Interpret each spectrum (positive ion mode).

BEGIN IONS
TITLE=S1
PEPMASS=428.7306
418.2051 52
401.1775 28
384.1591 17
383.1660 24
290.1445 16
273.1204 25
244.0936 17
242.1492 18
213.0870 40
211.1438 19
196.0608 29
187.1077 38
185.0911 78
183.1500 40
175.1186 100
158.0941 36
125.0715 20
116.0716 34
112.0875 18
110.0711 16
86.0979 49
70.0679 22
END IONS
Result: By mass alone: 125.0715 C6H9N2O+, 116.0716 C5H10NO2+, 110.0711 C5H8N3+. Commonly read as 110.0711 (histidine immonium), though other structures fit. Retention time: 180 s.

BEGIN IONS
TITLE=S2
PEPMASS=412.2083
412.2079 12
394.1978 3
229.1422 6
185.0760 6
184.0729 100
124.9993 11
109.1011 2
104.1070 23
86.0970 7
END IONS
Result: A weak lead: LPC 9:1;O, C17H34NO8P, [M+H]+. Retention time: 211 s.
Peak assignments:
- 412.2079: C17H35NO8P+ precursor
- 184.0729: C5H15NO4P+
- 124.9993: C2H6O4P+
- 104.1070: C5H14NO+
- 86.0970: C5H12N+

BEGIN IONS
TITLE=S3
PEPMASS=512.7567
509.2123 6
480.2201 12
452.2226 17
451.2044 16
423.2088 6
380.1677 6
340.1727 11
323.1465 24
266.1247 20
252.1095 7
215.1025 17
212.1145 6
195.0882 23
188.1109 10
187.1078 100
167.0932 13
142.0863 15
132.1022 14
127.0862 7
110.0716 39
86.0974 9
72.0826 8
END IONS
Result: By mass alone: 86.0974 C5H12N+. Retention time: 201 s.

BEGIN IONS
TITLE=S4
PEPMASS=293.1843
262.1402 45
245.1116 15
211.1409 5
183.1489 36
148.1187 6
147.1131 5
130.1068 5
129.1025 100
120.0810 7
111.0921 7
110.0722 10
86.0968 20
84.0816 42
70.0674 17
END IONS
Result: By mass alone: 147.1131 C6H15N2O2+, 120.0810 C8H10N+, 111.0921 C6H11N2+, 86.0968 C5H12N+, 84.0816 C5H10N+. Commonly read as 86.0968 (leucine or isoleucine immonium), 84.0816 (lysine or pipecolate immonium), though other structures fit. Retention time: 171 s.

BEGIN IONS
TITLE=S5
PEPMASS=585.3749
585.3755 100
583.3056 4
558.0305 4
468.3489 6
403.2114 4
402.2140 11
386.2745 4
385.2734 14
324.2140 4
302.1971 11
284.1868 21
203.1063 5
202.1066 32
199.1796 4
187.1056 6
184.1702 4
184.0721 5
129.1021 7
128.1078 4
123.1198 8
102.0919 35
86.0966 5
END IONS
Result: Best ion formula, uncertain: C30H53N2O9+. Retention time: 189 s.
Peak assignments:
- 585.3755: C30H53N2O9+ precursor
- 402.2140: C19H32NO8+
- 302.1971: C15H28NO5+
- 284.1868: C15H26NO4+
- 203.1063: C13H15O2+
- 184.1702: C11H22NO+
- 129.1021: C6H13N2O+
- 128.1078: C7H14NO+
- 102.0919: C5H12NO+
- 86.0966: C5H12N+

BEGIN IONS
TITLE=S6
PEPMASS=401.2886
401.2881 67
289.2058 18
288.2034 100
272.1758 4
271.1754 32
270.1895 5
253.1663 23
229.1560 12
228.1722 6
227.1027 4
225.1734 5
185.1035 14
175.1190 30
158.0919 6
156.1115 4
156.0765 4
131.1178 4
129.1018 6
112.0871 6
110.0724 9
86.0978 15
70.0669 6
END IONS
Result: [M+H]+ of C18H36N6O4; a weak lead is Ile-Arg-Leu, CCC(C)C(N)C(=O)NC(CCCN=C(N)N)C(=O)NC(CC(C)C)C(=O)O or something close to it. Likely class: Polypeptides. Retention time: 184 s.
Peak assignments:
- 401.2881: C18H37N6O4+ precursor
- 288.2034: C12H26N5O3+
- 253.1663: C12H21N4O2+
- 229.1560: C11H21N2O3+
- 228.1722: C11H22N3O2+
- 185.1035: C7H13N4O2+
- 175.1190: C6H15N4O2+
- 156.0765: C6H10N3O2+
- 131.1178: C6H15N2O+
- 129.1018: C6H13N2O+
- 112.0871: C5H10N3+
- 110.0724: C5H8N3+

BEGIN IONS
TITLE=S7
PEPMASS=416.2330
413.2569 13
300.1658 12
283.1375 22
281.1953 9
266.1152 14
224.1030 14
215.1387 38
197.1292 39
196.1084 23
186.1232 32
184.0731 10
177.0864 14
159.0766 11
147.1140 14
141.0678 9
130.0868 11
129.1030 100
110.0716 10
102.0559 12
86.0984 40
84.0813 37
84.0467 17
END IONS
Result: By mass alone: 159.0766 C6H11N2O3+, 130.0868 C6H12NO2+, 129.1030 C6H13N2O+, 102.0559 C4H8NO2+, 84.0813 C5H10N+. Commonly read as 84.0813 (lysine or pipecolate immonium), though other structures fit. Retention time: 173 s.

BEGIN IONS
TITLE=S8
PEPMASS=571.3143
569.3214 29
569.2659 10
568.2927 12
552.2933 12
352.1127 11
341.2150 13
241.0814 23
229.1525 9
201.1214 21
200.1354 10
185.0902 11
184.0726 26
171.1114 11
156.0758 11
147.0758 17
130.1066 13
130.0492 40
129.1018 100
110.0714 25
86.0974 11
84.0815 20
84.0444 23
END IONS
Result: By mass alone: 110.0714 C5H8N3+, 86.0974 C5H12N+, 84.0815 C5H10N+, 84.0444 C4H6NO+. Commonly read as 110.0714 (histidine immonium), 84.0815 (lysine or pipecolate immonium), 84.0444 (glutamate or glutamine fragment), though other structures fit. Retention time: 214 s.

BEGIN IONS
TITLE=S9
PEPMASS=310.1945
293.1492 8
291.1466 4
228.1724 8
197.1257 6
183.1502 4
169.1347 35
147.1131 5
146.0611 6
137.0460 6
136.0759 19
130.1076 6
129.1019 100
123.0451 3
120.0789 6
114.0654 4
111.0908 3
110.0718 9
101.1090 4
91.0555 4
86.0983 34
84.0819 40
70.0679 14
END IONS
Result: Candidate ion formulas, none certain: C16H28N3OS+ (49% of fragment height). By mass alone: 169.1347 C9H17N2O+, 84.0819 C5H10N+. Commonly read as 84.0819 (lysine or pipecolate immonium), though other structures fit. Retention time: 193 s.

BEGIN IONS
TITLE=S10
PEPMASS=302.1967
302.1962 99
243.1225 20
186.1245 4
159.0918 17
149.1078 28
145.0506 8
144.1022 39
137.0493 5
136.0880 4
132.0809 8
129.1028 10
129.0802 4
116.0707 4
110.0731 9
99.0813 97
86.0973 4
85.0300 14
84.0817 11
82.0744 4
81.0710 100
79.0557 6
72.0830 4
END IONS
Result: Best ion formula, uncertain: C15H28NO5+. Retention time: 192 s.
Peak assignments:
- 302.1962: C15H28NO5+ precursor
- 243.1225: C12H19O5+ (loss of C3H9N)
- 145.0506: C6H9O4+
- 144.1022: C7H14NO2+
- 132.0809: C9H10N+
- 116.0707: C5H10NO2+
- 99.0813: C6H11O+
- 86.0973: C5H12N+
- 84.0817: C5H10N+
- 81.0710: C6H9+

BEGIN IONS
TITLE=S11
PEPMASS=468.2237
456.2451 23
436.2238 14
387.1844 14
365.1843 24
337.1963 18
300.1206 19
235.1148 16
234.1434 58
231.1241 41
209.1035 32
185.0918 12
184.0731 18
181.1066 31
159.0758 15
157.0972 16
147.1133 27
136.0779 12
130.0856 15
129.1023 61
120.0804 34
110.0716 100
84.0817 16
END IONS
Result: By mass alone: 147.1133 C6H15N2O2+, 120.0804 C8H10N+, 84.0817 C5H10N+. Commonly read as 120.0804 (phenylalanine immonium), 84.0817 (lysine or pipecolate immonium), though other structures fit. Retention time: 206 s.

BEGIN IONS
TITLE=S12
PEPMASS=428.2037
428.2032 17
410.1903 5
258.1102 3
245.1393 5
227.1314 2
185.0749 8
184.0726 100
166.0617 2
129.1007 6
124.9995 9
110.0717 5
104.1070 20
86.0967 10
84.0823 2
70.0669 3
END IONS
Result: Probably LPC 9:1;O2, C17H34NO9P, as [M+H]+. Retention time: 208 s.
Peak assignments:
- 428.2032: C17H35NO9P+ precursor
- 245.1393: C12H21O5+
- 184.0726: C9H12O4+•
- 124.9995: C2H6O4P+
- 104.1070: C5H14NO+
- 86.0967: C5H12N+

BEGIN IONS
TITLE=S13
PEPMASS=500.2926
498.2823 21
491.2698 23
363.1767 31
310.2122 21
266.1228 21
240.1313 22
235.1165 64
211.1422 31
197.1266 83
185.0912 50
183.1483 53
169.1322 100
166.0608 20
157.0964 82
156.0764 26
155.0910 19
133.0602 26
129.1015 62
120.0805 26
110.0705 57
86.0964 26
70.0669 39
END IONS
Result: By mass alone: 156.0764 C6H10N3O2+, 120.0805 C8H10N+, 86.0964 C5H12N+. Commonly read as 120.0805 (phenylalanine immonium), though other structures fit. Retention time: 217 s.

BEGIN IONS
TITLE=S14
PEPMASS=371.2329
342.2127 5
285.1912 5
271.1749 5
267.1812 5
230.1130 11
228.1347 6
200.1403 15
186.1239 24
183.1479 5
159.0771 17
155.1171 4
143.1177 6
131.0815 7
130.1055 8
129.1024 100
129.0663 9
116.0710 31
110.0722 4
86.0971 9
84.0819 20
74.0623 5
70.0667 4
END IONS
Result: Candidate ion formulas, none certain: C22H31N2O3+ (57% of fragment height). Top candidate: [M+H]+ of C22H30N2O3. Under C22H31N2O3+: peaks explained: 159.0771 C6H11N2O3+, 143.1177 C7H15N2O+, 131.0815 C5H11N2O2+, 129.1024 C6H13N2O+, 129.0663 C5H9N2O2+, 116.0710 C5H10NO2+, 86.0971 C5H12N+, 84.0819 C5H10N+. Retention time: 200 s.

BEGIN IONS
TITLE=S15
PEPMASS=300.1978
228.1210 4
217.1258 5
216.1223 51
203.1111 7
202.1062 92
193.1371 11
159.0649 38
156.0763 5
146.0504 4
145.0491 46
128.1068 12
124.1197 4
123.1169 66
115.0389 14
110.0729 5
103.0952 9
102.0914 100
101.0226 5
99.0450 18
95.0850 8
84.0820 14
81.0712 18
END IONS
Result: Probably not a sample metabolite as such: magnesium adduct ion, MgC12H31NO4Na+. Retention time: 209 s.

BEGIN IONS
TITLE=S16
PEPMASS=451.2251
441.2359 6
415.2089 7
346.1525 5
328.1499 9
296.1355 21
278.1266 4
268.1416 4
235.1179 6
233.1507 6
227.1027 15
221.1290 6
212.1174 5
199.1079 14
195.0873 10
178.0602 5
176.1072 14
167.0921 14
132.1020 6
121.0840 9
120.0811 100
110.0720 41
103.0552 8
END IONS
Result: By mass alone: 120.0811 C8H10N+, 103.0552 C8H7+. Commonly read as 120.0811 (phenylalanine immonium), though other structures fit. Retention time: 198 s.

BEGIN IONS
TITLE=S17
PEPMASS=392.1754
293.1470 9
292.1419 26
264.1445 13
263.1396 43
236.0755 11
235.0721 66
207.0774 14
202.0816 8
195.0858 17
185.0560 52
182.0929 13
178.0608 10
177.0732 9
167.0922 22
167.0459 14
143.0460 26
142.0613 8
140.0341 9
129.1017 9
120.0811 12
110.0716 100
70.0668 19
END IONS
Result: By mass alone: 142.0613 C5H8N3O2+, 140.0341 C6H6NO3+, 120.0811 C8H10N+. Retention time: 183 s.

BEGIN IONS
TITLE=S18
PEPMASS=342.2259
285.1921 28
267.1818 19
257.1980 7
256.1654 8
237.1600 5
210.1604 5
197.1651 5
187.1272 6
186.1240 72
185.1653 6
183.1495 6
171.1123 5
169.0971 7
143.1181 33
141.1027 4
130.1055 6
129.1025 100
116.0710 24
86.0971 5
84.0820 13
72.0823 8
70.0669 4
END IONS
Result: By mass alone: 116.0710 C5H10NO2+, 84.0820 C5H10N+. Retention time: 200 s.

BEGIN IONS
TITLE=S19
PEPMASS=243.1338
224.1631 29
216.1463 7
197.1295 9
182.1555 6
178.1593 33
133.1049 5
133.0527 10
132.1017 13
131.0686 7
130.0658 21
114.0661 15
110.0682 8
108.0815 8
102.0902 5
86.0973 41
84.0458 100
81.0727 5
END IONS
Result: Composition C11H19N2O4+; not identified further. A better scan would help confirm this. Retention time: 175 s.

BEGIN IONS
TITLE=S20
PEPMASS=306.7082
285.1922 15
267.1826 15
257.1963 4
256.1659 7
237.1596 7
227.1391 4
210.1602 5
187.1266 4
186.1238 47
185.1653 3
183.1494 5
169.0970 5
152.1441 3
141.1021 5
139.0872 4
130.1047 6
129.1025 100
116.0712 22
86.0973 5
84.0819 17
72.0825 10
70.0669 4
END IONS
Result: By mass alone: 84.0819 C5H10N+. Commonly read as 84.0819 (lysine or pipecolate immonium), though other structures fit. Retention time: 191 s.

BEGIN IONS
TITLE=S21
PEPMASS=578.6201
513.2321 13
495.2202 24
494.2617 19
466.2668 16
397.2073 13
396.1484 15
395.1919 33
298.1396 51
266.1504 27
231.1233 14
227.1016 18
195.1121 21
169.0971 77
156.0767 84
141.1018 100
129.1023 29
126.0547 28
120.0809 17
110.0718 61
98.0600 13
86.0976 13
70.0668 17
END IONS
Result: By mass alone: 156.0767 C6H10N3O2+, 120.0809 C8H10N+, 86.0976 C5H12N+. Commonly read as 120.0809 (phenylalanine immonium), though other structures fit. Retention time: 207 s.

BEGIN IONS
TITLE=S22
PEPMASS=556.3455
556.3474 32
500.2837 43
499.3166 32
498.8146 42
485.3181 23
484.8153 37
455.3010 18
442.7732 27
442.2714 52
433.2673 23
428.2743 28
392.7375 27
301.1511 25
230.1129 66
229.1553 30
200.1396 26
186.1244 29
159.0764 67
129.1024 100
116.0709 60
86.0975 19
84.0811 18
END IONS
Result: Losses from the precursor: C4H8 to 500.2837. By mass alone: 159.0764 C6H11N2O3+, 116.0709 C5H10NO2+, 86.0975 C5H12N+, 84.0811 C5H10N+. Commonly read as 86.0975 (leucine or isoleucine immonium), 84.0811 (lysine or pipecolate immonium), though other structures fit. Retention time: 200 s.

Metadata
Source given for the study: food metagenome
MS platform: maXis
Study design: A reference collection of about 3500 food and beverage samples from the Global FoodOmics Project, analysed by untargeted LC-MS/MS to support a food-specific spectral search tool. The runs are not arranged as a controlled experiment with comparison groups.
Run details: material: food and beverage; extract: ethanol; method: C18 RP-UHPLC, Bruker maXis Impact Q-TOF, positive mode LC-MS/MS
Title: Global Foodomics dataset 3500
